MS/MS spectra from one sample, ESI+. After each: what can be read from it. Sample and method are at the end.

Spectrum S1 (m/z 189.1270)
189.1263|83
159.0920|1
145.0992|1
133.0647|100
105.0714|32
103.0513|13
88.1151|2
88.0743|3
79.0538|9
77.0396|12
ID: Mass differences fit C4H8 to 133.0647. By mass alone: 79.0538 C6H7+, 77.0396 C6H5+. No confident formula. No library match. tR 1.6 min.

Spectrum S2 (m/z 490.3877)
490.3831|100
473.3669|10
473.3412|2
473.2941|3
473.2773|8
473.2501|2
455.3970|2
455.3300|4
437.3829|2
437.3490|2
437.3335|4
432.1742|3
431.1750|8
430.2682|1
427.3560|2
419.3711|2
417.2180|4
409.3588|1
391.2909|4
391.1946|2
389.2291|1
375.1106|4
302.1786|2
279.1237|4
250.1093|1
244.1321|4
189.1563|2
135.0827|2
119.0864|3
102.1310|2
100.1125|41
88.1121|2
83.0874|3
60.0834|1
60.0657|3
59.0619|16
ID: By mass alone: 119.0864 C9H11+, 100.1125 C6H14N+. No confident formula. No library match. tR 1.4 min.

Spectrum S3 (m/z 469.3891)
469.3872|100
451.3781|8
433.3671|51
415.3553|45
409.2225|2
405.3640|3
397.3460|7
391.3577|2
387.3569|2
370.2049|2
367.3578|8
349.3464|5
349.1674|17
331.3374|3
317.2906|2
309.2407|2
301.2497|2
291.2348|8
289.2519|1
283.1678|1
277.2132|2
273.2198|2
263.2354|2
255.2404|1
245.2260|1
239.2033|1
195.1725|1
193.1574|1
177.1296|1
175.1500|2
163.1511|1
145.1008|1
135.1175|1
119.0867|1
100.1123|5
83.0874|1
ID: Mass differences fit H2O to 451.3781. By mass alone: 100.1123 C6H14N+. No confident formula. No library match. tR 1.4 min.

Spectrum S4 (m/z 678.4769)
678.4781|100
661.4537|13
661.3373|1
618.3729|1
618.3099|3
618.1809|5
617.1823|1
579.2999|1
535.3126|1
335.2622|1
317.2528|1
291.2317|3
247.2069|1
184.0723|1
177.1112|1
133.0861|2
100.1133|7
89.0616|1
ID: Tentatively CCCCCCCCCc1ccc(OCCOCCOCCOCCOCCOCCOCCOCCOCCOCCO)cc1 or a related isomer (C35H64O11, [M+NH4]+). tR 1.4 min.
Annotated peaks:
678.4781: C35H68NO11+ precursor
661.4537: C35H65O11+ (NH3 lost)
535.3126: C26H47O11+
291.2317: C19H31O2+
247.2069: C17H27O+
133.0861: C6H13O3+
Structure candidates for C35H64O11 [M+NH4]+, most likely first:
CCCCCCCCCc1ccc(OCCOCCOCCOCCOCCOCCOCCOCCOCCOCCO)cc1 (0.42)
CCCCCCCCCc1ccccc1OCCOCCOCCOCCOCCOCCOCCOCCOCCOCCO (0.10)
CCCCCCC(C)(C)c1ccc(OCCOCCOCCOCCOCCOCCOCCOCCOCCOCCO)cc1 (0.06)
CCC(C)CCC(CC)c1ccc(OCCOCCOCCOCCOCCOCCOCCOCCOCCOCCO)cc1 (0.05)
CC(C)CCCCCCc1ccc(OCCOCCOCCOCCOCCOCCOCCOCCOCCOCCO)cc1 (0.04)
something else (0.33)

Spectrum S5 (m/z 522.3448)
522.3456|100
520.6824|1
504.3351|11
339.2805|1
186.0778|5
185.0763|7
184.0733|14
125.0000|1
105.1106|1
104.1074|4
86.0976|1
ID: Mass differences fit H2O to 504.3351. By mass alone: 104.1074 C5H14NO+. Commonly read as 104.1074 (choline), though other structures fit. No confident formula. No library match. tR 1.4 min.

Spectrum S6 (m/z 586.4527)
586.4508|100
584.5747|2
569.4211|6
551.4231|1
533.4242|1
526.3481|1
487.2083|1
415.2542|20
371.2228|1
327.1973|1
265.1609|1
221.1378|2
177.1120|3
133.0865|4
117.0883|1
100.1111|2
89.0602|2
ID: Tentative composition C29H64NO10+. The call may need more than this one scan. tR 1.3 min.
Annotated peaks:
586.4508: C29H64NO10+ precursor
415.2542: C18H39O10+
221.1378: C10H21O5+
177.1120: C8H17O4+
133.0865: C6H13O3+
89.0602: C4H9O2+
Structure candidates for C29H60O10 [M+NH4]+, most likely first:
CCOCC(C)OCC(C)OCC(C)OCC(C)OCC(C)OCC(C)OCC(C)OCC(C)OCC(C)O (0.19)
CCOC(C)COC(C)COC(C)COC(C)COC(C)COC(C)COC(C)COC(C)COC(C)CO (0.14)
something else (0.67)

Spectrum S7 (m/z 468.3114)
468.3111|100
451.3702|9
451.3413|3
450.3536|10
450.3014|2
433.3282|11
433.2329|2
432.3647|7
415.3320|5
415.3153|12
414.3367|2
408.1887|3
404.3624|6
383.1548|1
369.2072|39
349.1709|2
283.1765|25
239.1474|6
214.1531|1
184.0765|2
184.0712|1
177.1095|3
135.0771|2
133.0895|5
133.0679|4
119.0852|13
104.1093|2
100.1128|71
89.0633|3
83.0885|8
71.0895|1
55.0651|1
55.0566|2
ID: By mass alone: 119.0852 C9H11+, 100.1128 C6H14N+. No confident formula. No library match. tR 1.4 min.

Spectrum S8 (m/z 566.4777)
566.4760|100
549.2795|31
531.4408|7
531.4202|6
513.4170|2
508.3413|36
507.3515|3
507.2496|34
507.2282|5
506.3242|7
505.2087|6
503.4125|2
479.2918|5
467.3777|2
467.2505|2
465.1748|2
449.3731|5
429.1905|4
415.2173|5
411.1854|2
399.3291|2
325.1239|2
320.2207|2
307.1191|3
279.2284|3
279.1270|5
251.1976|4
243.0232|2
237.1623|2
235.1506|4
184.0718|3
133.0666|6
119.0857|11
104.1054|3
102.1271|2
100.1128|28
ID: Tentative composition C34H64NO5+. The call may need more than this one scan. tR 1.4 min.

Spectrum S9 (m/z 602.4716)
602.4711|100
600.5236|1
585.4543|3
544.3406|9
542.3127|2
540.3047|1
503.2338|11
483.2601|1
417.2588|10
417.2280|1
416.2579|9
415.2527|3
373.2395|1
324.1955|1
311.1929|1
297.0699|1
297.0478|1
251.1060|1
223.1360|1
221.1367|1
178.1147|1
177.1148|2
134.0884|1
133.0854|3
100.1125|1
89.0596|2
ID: By mass alone: 100.1125 C6H14N+, 89.0596 C4H9O2+. Commonly read as 89.0596 (polyethylene glycol unit), though other structures fit. No confident formula. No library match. tR 1.5 min.

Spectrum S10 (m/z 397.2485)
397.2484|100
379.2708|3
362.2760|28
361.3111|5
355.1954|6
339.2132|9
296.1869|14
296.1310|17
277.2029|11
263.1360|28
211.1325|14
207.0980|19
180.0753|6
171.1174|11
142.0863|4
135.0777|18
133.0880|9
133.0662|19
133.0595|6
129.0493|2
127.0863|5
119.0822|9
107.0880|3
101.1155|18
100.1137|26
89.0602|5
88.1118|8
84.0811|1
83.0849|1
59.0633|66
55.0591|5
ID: By mass alone: 171.1174 C13H15+, 89.0602 C4H9O2+, 88.1118 C5H14N+. No confident formula. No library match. tR 1.6 min.

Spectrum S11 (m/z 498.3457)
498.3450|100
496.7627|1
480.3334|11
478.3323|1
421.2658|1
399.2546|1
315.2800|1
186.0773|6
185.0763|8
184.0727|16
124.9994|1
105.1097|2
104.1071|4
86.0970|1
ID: Tentative composition C24H51NO7P+. What was isolated is the M+2 isotope of that ion. tR 1.6 min.

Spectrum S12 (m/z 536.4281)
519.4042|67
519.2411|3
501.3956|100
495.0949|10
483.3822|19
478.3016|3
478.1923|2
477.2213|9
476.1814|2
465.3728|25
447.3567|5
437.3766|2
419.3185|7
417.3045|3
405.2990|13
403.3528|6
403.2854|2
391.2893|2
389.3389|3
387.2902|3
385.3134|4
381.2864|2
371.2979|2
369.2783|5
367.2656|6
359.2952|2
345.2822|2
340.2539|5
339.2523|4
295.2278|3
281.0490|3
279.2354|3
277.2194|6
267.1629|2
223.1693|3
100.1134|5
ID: Ion C32H58NO5+, likely [M+NH4]+ of C32H54O5; structure open. tR 1.4 min.
Annotated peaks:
519.4042: C32H55O5+ (NH3 lost)
501.3956: C32H53O4+ (H2O + NH3 lost)
483.3822: C32H51O3+ (2 H2O + NH3 lost)
465.3728: C32H49O2+ (H9NO3 lost)
405.2990: C25H41O4+

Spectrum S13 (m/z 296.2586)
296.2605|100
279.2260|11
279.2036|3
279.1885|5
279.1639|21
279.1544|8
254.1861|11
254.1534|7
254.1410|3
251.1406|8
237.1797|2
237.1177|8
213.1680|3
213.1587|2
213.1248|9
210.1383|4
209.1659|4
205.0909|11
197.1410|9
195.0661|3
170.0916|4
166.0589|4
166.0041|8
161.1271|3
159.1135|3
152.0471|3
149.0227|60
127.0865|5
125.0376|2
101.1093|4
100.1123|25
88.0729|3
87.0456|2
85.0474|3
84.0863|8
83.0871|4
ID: Tentative composition C18H34NO2+. tR 1.4 min.

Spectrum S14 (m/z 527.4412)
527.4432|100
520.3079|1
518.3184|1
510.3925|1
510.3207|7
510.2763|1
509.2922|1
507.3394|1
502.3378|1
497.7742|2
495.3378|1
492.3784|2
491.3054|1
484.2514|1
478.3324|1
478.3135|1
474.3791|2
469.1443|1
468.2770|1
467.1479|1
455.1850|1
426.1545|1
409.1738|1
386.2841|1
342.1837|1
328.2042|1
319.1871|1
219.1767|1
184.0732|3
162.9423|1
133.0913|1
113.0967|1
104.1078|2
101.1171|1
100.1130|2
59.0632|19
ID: By mass alone: 104.1078 C5H14NO+, 100.1130 C6H14N+. No confident formula. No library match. tR 1.5 min.

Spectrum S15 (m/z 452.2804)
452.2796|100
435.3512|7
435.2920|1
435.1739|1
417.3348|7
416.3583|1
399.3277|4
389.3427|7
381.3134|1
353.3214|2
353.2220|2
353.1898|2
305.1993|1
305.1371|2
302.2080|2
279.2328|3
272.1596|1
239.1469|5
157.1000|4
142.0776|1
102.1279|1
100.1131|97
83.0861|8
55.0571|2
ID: By mass alone: 100.1131 C6H14N+, 83.0861 C6H11+. No confident formula. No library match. tR 1.5 min.

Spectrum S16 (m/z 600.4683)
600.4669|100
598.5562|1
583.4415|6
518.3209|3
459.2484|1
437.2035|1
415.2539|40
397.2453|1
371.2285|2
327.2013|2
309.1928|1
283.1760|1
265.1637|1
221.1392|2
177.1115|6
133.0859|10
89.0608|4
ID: Tentatively Polidocanol, CCCCCCCCCCCCOCCOCCOCCOCCOCCOCCOCCOCCOCCO or a related isomer (C30H62O10, [M+NH4]+). tR 1.5 min.
Annotated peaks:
600.4669: C30H66NO10+ precursor
583.4415: C30H63O10+ (NH3 lost)
415.2539: C18H39O10+
371.2285: C16H35O9+
221.1392: C10H21O5+
177.1115: C8H17O4+
133.0859: C6H13O3+
89.0608: C4H9O2+
Structure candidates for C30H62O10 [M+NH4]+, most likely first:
Polidocanol, CCCCCCCCCCCCOCCOCCOCCOCCOCCOCCOCCOCCOCCO (0.66)
CCCCCCCCCCC(C)OCCOCCOCCOCCOCCOCCOCCOCCOCCO (in silico) (0.03)
something else (0.31)

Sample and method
Organism: Homo sapiens
Clinical group: scleroderma, low risk of PAH
Material: plasma
Treatment: peak exercise
Method: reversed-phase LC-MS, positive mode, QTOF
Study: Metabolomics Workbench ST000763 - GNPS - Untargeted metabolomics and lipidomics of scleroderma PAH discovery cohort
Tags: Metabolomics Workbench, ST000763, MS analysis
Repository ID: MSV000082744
